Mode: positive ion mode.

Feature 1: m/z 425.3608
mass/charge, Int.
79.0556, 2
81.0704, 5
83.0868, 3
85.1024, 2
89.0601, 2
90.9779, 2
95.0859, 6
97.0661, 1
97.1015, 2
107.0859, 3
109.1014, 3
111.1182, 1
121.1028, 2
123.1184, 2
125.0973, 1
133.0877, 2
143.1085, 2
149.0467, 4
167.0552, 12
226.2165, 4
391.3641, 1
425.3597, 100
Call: Tentative composition C24H50NaO4+. A better scan would help confirm this. Retention 565 s.

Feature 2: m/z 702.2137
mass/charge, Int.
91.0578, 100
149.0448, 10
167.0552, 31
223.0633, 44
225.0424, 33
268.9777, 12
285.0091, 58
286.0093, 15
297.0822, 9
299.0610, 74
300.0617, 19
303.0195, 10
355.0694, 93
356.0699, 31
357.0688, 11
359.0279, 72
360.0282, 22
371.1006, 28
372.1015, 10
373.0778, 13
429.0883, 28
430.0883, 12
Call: Likely siloxane background ion. Retention 562 s.

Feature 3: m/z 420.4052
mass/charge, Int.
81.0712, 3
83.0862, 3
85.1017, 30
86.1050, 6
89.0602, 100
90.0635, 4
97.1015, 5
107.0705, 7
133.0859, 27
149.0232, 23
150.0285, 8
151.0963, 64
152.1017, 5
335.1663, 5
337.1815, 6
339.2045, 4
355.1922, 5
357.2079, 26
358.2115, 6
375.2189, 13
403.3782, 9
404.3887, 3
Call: Tentatively 2-[2-(2-octadecoxyethoxy)ethoxy]ethanol, CCCCCCCCCCCCCCCCCCOCCOCCOCCO or a related isomer (C24H50O4, [M+NH4]+). Retention 562 s.
Fragment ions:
m/z 85.1017 C6H13+
m/z 97.1015 C7H13+
m/z 107.0705 C4H11O3+
m/z 151.0963 C6H15O4+
m/z 403.3782 C24H51O4+ (NH3 lost)
Structure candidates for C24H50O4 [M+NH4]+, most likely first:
2-[2-(2-octadecoxyethoxy)ethoxy]ethanol, CCCCCCCCCCCCCCCCCCOCCOCCOCCO 0.62
CC(C)CCCCCCCCCCCCCCCOCCOCCOCCO (in silico) 0.03
something else 0.35

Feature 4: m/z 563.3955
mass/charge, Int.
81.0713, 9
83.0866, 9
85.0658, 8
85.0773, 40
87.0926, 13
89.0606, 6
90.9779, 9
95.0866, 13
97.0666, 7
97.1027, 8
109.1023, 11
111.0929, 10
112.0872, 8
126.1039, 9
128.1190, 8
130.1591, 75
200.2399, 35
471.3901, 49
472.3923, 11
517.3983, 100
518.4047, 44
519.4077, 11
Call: Small ions: 130.1591 C8H20N+, 112.0872 C5H10N3+. Retention 566 s.

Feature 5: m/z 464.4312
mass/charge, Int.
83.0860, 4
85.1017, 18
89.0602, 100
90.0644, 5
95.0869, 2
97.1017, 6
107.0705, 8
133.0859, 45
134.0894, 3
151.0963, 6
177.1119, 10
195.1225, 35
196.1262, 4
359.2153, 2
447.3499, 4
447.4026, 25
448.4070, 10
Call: Tentatively 2-[2-[2-(2-octadecoxyethoxy)ethoxy]ethoxy]ethanol, CCCCCCCCCCCCCCCCCCOCCOCCOCCOCCO or a related isomer (C26H54O5, [M+NH4]+). Class: Organooxygen compounds. Retention 559 s.
Fragment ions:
m/z 83.0860 C6H11+
m/z 85.1017 C6H13+
m/z 97.1017 C7H13+
m/z 107.0705 C4H11O3+
m/z 151.0963 C6H15O4+
m/z 195.1225 C8H19O5+
Structure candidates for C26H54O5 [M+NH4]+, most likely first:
2-[2-[2-(2-octadecoxyethoxy)ethoxy]ethoxy]ethanol, CCCCCCCCCCCCCCCCCCOCCOCCOCCOCCO 0.69
something else 0.31

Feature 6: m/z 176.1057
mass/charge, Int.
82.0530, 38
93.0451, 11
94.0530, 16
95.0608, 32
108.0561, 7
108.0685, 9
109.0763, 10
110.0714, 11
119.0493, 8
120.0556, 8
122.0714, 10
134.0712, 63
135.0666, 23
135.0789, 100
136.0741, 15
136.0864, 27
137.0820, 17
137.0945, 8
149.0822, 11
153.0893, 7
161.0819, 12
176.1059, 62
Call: Small ions: 149.0822 C7H9N4+, 135.0666 C6H7N4+, 134.0712 C7H8N3+, 122.0714 C6H8N3+, 120.0556 C6H6N3+, 110.0714 C5H8N3+, 109.0763 C6H9N2+, 108.0561 C5H6N3+. Retention 560 s.

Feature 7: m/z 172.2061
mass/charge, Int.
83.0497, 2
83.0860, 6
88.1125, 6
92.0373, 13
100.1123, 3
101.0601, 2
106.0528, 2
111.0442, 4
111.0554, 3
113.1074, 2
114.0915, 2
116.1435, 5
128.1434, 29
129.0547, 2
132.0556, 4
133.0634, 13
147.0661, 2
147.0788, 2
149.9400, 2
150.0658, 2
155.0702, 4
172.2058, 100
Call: Ion C11H26N+, likely [M+H]+ of C11H25N; structure open. A better scan would help confirm this. Retention 561 s.
Fragment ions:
m/z 83.0860 C6H11+ (C5H15N lost)
m/z 88.1125 C5H14N+ (C6H12 lost)
m/z 100.1123 C6H14N+ (C5H12 lost)
m/z 116.1435 C7H18N+ (C4H8 lost)
m/z 128.1434 C8H18N+ (C3H8 lost)
m/z 172.2058 precursor

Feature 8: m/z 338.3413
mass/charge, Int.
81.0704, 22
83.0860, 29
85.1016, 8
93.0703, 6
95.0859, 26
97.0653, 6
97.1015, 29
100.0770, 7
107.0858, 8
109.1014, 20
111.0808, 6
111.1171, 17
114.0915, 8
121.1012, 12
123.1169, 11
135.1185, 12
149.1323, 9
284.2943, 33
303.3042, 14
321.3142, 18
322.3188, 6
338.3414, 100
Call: Ion C22H44NO+, likely [M+H]+ of C22H43NO; structure open. Retention 561 s.
Fragment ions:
m/z 81.0704 C6H9+
m/z 83.0860 C6H11+
m/z 85.1016 C6H13+
m/z 93.0703 C7H9+
m/z 95.0859 C7H11+
m/z 97.0653 C6H9O+
m/z 97.1015 C7H13+
m/z 107.0858 C8H11+
m/z 109.1014 C8H13+
m/z 111.0808 C7H11O+
m/z 111.1171 C8H15+
m/z 114.0915 C6H12NO+
m/z 121.1012 C9H13+
m/z 149.1323 C11H17+
m/z 284.2943 C18H38NO+ (C4H6 lost)
m/z 303.3042 C22H39+ (H2O + NH3 lost)
m/z 338.3414 precursor

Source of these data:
Mass spectrometer: Q Exactive
Preparation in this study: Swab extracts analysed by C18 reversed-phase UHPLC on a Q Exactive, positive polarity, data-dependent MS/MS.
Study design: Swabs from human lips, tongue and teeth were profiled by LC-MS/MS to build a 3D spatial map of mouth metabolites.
Run type: standard
Method: C18 RP-UHPLC, Q Exactive, positive mode
Dataset: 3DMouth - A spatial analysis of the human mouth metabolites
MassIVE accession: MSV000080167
